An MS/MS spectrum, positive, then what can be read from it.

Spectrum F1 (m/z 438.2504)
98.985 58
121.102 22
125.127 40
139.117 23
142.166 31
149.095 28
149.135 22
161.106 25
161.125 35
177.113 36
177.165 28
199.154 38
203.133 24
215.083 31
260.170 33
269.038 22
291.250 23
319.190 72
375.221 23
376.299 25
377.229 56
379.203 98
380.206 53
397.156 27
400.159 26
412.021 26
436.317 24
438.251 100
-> Small ions: 161.106 C10H13N2+, 121.102 C9H13+. Retention 5.6 min.

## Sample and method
Species: Homo sapiens
Mass spectrometer: maXis
Study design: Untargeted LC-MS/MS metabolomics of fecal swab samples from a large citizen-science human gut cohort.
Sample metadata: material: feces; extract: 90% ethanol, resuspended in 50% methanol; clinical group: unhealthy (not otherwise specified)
Data set: AmericanGut3K dataset
